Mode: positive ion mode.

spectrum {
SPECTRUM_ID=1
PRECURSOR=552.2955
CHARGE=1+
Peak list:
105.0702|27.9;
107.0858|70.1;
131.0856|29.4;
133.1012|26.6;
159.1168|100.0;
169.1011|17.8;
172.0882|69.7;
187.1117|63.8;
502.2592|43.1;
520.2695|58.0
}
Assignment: Ion formula probably C32H42NO7+. Retention 10.0 min.
Annotated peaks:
  105.0702: C8H9+
  107.0858: C8H11+
  131.0856: C10H11+
  133.1012: C10H13+
  159.1168: C12H15+
  169.1011: C13H13+
  172.0882: C12H12O+•
  187.1117: C13H15O+
  502.2592: C31H36NO5+ loss of CH6O2
  520.2695: C31H38NO6+ loss of CH4O

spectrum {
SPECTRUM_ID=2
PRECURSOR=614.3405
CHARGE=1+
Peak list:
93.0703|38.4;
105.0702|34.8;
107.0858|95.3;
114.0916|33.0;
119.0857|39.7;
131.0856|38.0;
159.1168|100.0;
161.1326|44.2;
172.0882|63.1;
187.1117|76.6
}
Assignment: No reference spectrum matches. No formula scored well. Fragments with one fitting formula: 161.1326 C12H17+, 159.1168 C12H15+, 131.0856 C10H11+, 119.0857 C9H11+, 114.0916 C6H12NO+, 107.0858 C8H11+, 105.0702 C8H9+, 93.0703 C7H9+. Retention 10.0 min.

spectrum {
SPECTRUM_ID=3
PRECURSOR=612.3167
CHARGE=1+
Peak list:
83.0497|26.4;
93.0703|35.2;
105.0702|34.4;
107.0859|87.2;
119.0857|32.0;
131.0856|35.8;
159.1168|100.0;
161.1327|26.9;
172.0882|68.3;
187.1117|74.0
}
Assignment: Ion formula probably C34H46NO9+. Retention 10.0 min.
Annotated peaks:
  83.0497: C5H7O+
  93.0703: C7H9+
  105.0702: C8H9+
  107.0859: C8H11+
  119.0857: C9H11+
  131.0856: C10H11+
  159.1168: C12H15+
  161.1327: C12H17+
  172.0882: C12H12O+•
  187.1117: C13H15O+

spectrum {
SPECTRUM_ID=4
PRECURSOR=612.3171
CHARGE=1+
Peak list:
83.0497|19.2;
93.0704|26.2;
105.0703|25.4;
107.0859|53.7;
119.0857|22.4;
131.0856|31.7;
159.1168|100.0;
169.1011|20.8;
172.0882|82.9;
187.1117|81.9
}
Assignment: Ion formula probably C34H46NO9+. Retention 10.0 min.
Annotated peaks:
  83.0497: C5H7O+
  93.0704: C7H9+
  105.0703: C8H9+
  107.0859: C8H11+
  119.0857: C9H11+
  131.0856: C10H11+
  159.1168: C12H15+
  169.1011: C13H13+
  172.0882: C12H12O+•
  187.1117: C13H15O+

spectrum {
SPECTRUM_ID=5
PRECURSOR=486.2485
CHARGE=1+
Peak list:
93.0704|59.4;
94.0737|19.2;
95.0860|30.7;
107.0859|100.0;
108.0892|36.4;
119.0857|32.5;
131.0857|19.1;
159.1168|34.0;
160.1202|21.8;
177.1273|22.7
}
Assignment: Ion formula probably C27H36NO7+. Retention 10.1 min.
Annotated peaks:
  93.0704: C7H9+
  95.0860: C7H11+
  107.0859: C8H11+
  119.0857: C9H11+
  131.0857: C10H11+
  159.1168: C12H15+
  177.1273: C12H17O+

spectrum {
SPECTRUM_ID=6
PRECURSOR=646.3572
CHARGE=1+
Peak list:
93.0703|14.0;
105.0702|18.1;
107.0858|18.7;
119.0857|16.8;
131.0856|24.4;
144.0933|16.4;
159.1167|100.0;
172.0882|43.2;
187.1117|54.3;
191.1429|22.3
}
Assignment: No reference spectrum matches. Candidate ion formulas, none certain: C35H52NO10+ (score 0.13, explains 100%). Fragments with one fitting formula: 159.1167 C12H15+, 131.0856 C10H11+, 119.0857 C9H11+, 107.0858 C8H11+, 105.0702 C8H9+, 93.0703 C7H9+. Retention 10.1 min.

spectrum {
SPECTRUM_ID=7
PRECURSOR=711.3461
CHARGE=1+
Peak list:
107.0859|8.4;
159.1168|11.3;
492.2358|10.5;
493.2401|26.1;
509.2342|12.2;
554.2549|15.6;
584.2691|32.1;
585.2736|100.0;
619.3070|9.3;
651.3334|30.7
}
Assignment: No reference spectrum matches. No formula scored well. Fragments with one fitting formula: 159.1168 C12H15+, 107.0859 C8H11+. Retention 10.1 min.

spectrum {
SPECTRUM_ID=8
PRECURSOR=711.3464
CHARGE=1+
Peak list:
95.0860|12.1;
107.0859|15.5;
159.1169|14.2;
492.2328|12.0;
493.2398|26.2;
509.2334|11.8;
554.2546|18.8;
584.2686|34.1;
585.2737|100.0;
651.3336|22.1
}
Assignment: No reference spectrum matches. No formula scored well. Fragments with one fitting formula: 159.1169 C12H15+, 107.0859 C8H11+, 95.0860 C7H11+. Retention 10.1 min.

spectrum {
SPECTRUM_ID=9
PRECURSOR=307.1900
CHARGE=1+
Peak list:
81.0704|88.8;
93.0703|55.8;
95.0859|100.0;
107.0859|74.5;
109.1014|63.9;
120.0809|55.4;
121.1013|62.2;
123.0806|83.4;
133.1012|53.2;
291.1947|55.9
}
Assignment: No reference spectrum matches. No formula scored well. Fragments with one fitting formula: 133.1012 C10H13+, 123.0806 C8H11O+, 121.1013 C9H13+, 120.0809 C8H10N+, 109.1014 C8H13+, 107.0859 C8H11+, 95.0859 C7H11+, 93.0703 C7H9+, 81.0704 C6H9+. Commonly read as 120.0809 (phenylalanine immonium), though other structures fit. Retention 10.1 min.

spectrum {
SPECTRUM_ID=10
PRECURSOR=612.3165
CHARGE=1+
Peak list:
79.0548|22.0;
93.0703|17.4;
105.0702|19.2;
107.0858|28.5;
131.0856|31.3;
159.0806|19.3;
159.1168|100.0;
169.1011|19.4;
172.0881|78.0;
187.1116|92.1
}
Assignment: Ion formula probably C34H46NO9+. Retention 10.2 min.
Annotated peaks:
  79.0548: C6H7+
  93.0703: C7H9+
  105.0702: C8H9+
  107.0858: C8H11+
  131.0856: C10H11+
  159.0806: C11H11O+
  159.1168: C12H15+
  169.1011: C13H13+
  172.0881: C12H12O+•
  187.1116: C13H15O+

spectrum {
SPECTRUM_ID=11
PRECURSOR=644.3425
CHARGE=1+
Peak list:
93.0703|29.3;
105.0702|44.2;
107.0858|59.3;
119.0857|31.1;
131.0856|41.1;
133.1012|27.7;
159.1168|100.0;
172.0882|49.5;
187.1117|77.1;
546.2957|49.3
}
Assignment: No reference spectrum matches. Candidate ion formulas, none certain: C35H50NO10+ (score 0.71, explains 90%). Assuming C35H50NO10+: assigned ions: 187.1117 C13H15O+, 159.1168 C12H15+, 133.1012 C10H13+, 131.0856 C10H11+, 119.0857 C9H11+, 107.0858 C8H11+, 105.0702 C8H9+, 93.0703 C7H9+. Retention 10.2 min.

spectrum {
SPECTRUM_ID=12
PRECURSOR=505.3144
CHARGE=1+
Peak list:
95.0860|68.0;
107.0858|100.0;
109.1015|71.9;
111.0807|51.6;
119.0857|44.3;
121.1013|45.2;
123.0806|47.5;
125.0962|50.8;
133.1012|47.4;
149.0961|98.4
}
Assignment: Ion C27H46NaO7+, likely [M+Na]+ of C27H46O7; structure open. Retention 10.2 min.
Annotated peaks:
  95.0860: C7H11+
  107.0858: C8H11+
  109.1015: C8H13+
  111.0807: C7H11O+
  119.0857: C9H11+
  121.1013: C9H13+
  123.0806: C8H11O+
  125.0962: C8H13O+
  133.1012: C10H13+
  149.0961: C10H13O+

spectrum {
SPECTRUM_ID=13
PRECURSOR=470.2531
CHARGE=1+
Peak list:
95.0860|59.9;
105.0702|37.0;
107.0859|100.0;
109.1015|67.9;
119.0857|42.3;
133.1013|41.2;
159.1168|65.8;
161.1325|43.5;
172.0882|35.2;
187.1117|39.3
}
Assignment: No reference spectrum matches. Candidate ion formulas, none certain: C27H36NO6+ (score 0.71, explains 100%). Assuming C27H36NO6+: peaks explained: 187.1117 C13H15O+, 161.1325 C12H17+, 159.1168 C12H15+, 133.1013 C10H13+, 119.0857 C9H11+, 109.1015 C8H13+, 107.0859 C8H11+, 105.0702 C8H9+, 95.0860 C7H11+. Retention 10.2 min.

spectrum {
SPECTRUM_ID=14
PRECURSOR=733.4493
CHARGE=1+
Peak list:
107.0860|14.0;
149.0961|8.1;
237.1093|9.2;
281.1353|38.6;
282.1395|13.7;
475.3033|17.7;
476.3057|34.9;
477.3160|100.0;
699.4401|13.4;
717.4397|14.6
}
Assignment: Ion C39H66NaO11+, likely [M+Na]+ of C39H66O11; structure open. Retention 10.2 min.

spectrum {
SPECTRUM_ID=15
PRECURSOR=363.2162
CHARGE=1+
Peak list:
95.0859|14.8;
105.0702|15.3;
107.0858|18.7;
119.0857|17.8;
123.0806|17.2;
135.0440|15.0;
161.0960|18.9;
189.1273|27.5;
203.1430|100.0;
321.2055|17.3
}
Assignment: Ion C21H31O5+, likely [M+H]+ of C21H30O5; structure open. Retention 10.3 min.
Annotated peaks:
  95.0859: C7H11+
  105.0702: C8H9+
  107.0858: C8H11+
  119.0857: C9H11+
  123.0806: C8H11O+
  135.0440: C8H7O2+
  161.0960: C11H13O+
  189.1273: C13H17O+ loss of C8H14O4
  203.1430: C14H19O+ loss of C7H12O4

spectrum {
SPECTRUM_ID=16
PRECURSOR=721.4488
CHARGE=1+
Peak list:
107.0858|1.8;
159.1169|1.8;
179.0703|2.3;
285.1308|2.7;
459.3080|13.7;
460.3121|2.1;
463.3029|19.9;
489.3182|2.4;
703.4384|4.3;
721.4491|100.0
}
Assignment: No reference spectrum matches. No formula scored well. Precursor loses H2O to 703.4384. Fragments with one fitting formula: 159.1169 C12H15+, 107.0858 C8H11+. Retention 10.3 min.

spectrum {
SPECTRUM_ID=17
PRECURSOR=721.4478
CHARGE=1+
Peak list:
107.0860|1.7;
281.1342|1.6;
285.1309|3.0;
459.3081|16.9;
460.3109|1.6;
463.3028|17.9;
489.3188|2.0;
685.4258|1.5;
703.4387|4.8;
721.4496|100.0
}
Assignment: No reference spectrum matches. No formula scored well. Precursor loses H2O to 703.4387. Fragments with one fitting formula: 107.0860 C8H11+. Retention 10.3 min.

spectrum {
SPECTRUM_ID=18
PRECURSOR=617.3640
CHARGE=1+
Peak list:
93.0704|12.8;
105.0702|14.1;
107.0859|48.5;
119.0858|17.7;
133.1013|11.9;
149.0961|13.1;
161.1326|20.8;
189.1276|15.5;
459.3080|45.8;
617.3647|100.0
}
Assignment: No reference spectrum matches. Candidate ion formulas, none certain: C30H53N2O11+ (score 0.76, explains 87%). If right, neutral C30H52N2O11, [M+H]+. Assuming C30H53N2O11+: peaks explained: 459.3080 C23H43N2O7+, 189.1276 C13H17O+, 161.1326 C12H17+, 149.0961 C10H13O+, 133.1013 C10H13+, 119.0858 C9H11+, 107.0859 C8H11+, 105.0702 C8H9+, 93.0704 C7H9+. Retention 10.4 min.

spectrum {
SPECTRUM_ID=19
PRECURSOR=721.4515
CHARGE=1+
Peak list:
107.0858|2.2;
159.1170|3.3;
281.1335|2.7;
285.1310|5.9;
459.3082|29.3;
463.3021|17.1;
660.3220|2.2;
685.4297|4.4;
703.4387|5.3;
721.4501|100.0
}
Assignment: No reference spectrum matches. No formula scored well. Fragments with one fitting formula: 159.1170 C12H15+, 107.0858 C8H11+. Retention 10.4 min.

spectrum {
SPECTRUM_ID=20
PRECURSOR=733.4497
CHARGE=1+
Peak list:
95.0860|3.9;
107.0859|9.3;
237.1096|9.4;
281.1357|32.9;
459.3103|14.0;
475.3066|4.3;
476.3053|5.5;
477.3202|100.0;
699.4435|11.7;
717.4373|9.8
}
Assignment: Ion C39H66NaO11+, likely [M+Na]+ of C39H66O11; structure open. Retention 10.4 min.
Annotated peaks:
  107.0859: C8H11+
  237.1096: C11H18NaO4+
  281.1357: C13H22NaO5+
  459.3103: C28H43O5+
  475.3066: C28H43O6+
  477.3202: C26H46NaO6+

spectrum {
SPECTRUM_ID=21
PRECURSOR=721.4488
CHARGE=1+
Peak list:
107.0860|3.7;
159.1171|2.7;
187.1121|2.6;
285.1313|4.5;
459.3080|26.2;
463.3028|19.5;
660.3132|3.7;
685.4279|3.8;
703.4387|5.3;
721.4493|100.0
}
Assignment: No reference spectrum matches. Candidate ion formulas, none certain: C35H65N2O13+ (score 0.57, explains 83%). Assuming C35H65N2O13+: assigned ions: 703.4387 C35H63N2O12+, 685.4279 C35H61N2O11+, 463.3028 C22H43N2O8+, 459.3080 C23H43N2O7+, 187.1121 C13H15O+, 159.1171 C12H15+, 107.0860 C8H11+. Precursor loses H2O to 703.4387, 2 H2O to 685.4279. Retention 10.4 min.

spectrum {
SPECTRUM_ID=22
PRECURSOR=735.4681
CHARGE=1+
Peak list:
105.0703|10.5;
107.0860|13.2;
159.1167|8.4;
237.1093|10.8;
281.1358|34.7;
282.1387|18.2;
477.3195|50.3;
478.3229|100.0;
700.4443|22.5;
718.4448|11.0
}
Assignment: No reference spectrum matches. No formula scored well. Fragments with one fitting formula: 159.1167 C12H15+, 107.0860 C8H11+, 105.0703 C8H9+. Retention 10.5 min.

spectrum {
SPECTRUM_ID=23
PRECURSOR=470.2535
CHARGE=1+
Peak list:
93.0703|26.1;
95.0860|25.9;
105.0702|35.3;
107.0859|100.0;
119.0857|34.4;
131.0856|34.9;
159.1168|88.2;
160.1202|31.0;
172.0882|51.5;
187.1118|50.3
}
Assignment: Ion formula probably C27H36NO6+. Retention 10.5 min.
Annotated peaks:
  93.0703: C7H9+
  95.0860: C7H11+
  105.0702: C8H9+
  107.0859: C8H11+
  119.0857: C9H11+
  131.0856: C10H11+
  159.1168: C12H15+
  172.0882: C12H12O+•
  187.1118: C13H15O+

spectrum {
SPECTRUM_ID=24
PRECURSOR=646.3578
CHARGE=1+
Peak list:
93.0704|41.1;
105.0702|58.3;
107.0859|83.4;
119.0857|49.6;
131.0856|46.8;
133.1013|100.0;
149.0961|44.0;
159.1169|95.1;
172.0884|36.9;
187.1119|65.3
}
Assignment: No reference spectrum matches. Candidate ion formulas, none certain: C35H52NO10+ (score 0.57, explains 96%). If right, neutral C35H48O10, [M+NH4]+. Assuming C35H52NO10+: fragments: 187.1119 C13H15O+, 159.1169 C12H15+, 149.0961 C10H13O+, 133.1013 C10H13+, 131.0856 C10H11+, 119.0857 C9H11+, 107.0859 C8H11+, 105.0702 C8H9+, 93.0704 C7H9+. Retention 10.5 min.

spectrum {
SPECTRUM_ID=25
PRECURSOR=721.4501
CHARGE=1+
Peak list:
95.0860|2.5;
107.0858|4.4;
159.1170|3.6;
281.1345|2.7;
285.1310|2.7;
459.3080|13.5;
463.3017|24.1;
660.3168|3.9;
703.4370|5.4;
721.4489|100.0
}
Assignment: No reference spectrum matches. No formula scored well. Fragments with one fitting formula: 159.1170 C12H15+, 107.0858 C8H11+, 95.0860 C7H11+. Retention 10.5 min.

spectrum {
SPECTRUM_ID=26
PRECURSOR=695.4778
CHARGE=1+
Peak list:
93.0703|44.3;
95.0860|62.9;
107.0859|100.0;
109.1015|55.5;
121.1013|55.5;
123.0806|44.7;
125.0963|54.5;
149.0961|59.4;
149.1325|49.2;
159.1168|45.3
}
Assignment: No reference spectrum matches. Candidate ion formulas, none certain: C45H63N2O4+ (score 0.28, explains 96%). Fragments with one fitting formula: 159.1168 C12H15+, 149.1325 C11H17+, 149.0961 C10H13O+, 125.0963 C8H13O+, 123.0806 C8H11O+, 121.1013 C9H13+, 109.1015 C8H13+, 107.0859 C8H11+, 95.0860 C7H11+, 93.0703 C7H9+. Retention 10.5 min.

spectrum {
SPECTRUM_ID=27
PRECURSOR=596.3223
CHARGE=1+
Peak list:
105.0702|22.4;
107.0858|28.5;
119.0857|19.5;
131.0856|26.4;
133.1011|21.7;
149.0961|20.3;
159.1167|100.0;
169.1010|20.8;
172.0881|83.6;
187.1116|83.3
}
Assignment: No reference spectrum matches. Candidate ion formulas, none certain: C34H46NO8+ (score 0.62, explains 96%). If right, neutral C34H45NO8, [M+H]+. Assuming C34H46NO8+: assigned ions: 187.1116 C13H15O+, 169.1010 C13H13+, 159.1167 C12H15+, 149.0961 C10H13O+, 133.1011 C10H13+, 131.0856 C10H11+, 119.0857 C9H11+, 107.0858 C8H11+, 105.0702 C8H9+. Retention 10.5 min.

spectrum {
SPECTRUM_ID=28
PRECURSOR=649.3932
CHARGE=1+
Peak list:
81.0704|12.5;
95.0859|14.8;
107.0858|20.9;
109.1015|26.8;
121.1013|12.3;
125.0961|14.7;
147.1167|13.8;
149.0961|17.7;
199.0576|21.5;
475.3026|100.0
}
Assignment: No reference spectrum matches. No formula scored well. Fragments with one fitting formula: 149.0961 C10H13O+, 147.1167 C11H15+, 125.0961 C8H13O+, 121.1013 C9H13+, 109.1015 C8H13+, 107.0858 C8H11+, 95.0859 C7H11+, 81.0704 C6H9+. Retention 10.5 min.

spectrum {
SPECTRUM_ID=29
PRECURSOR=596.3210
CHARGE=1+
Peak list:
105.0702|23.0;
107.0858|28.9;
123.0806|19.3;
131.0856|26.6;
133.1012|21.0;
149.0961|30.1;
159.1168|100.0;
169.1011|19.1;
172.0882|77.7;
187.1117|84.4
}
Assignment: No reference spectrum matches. Candidate ion formulas, none certain: C34H46NO8+ (score 0.58, explains 93%). If right, neutral C34H45NO8, [M+H]+. Assuming C34H46NO8+: fragment formulas: 187.1117 C13H15O+, 169.1011 C13H13+, 159.1168 C12H15+, 149.0961 C10H13O+, 133.1012 C10H13+, 131.0856 C10H11+, 123.0806 C8H11O+, 107.0858 C8H11+, 105.0702 C8H9+. Retention 10.5 min.

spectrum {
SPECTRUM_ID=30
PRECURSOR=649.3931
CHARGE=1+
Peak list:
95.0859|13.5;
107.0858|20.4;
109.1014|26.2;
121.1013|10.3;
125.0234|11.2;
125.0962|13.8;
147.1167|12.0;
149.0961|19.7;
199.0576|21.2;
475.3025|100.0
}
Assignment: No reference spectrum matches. Candidate ion formulas, none certain: C34H58NaO10+ (score 0.10, explains 96%). Fragments with one fitting formula: 149.0961 C10H13O+, 147.1167 C11H15+, 125.0962 C8H13O+, 125.0234 C6H5O3+, 121.1013 C9H13+, 109.1014 C8H13+, 107.0858 C8H11+, 95.0859 C7H11+. Retention 10.5 min.

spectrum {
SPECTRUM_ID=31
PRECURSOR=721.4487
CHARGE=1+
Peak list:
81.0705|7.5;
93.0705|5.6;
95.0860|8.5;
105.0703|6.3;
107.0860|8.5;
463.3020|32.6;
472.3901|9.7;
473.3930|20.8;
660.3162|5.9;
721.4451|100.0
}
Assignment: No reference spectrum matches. No formula scored well. Fragments with one fitting formula: 107.0860 C8H11+, 105.0703 C8H9+, 95.0860 C7H11+, 93.0705 C7H9+. Retention 10.6 min.

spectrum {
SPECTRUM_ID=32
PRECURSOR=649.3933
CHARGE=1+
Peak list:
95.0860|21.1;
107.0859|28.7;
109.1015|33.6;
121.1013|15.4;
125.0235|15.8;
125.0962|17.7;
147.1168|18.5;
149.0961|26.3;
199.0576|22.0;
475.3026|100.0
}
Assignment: Ion formula probably C36H57O10+. Another ion of the same compound would help confirm this. Retention 10.6 min.
Annotated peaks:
  95.0860: C7H11+
  107.0859: C8H11+
  109.1015: C8H13+
  121.1013: C9H13+
  125.0235: C6H5O3+
  125.0962: C8H13O+
  147.1168: C11H15+
  149.0961: C10H13O+

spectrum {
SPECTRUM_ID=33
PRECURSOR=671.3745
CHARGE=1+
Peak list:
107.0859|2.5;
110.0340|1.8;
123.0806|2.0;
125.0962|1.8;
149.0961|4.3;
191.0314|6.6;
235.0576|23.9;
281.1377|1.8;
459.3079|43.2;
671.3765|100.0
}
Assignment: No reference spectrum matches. Candidate ion formulas, none certain: C36H56NaO10+ (score 0.11, explains 90%). Fragments with one fitting formula: 149.0961 C10H13O+, 107.0859 C8H11+. Retention 10.6 min.

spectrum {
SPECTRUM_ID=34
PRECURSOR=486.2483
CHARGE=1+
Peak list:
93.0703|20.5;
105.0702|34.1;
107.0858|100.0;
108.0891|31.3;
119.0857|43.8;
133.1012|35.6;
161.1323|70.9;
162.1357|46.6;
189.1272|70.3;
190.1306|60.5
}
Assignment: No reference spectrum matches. No formula scored well. Fragments with one fitting formula: 161.1323 C12H17+, 133.1012 C10H13+, 119.0857 C9H11+, 107.0858 C8H11+, 105.0702 C8H9+, 93.0703 C7H9+. Retention 10.6 min.

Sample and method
Organism: Streptomyces sp. 11-1-2
MS platform: Q Exactive
Preparation in this study: Agar plate cultures extracted with ethyl acetate, dried, redissolved in methanol; Vanquish UHPLC, C18 column, water/acetonitrile with formic acid gradient, Q Exactive Orbitrap, mixed polarity mode.
Time: 14 days
Strain: 11-1-2
Material: agar culture ethyl acetate extract
Medium: yeast extract-malt extract-starch agar
Genotype: wild type
Data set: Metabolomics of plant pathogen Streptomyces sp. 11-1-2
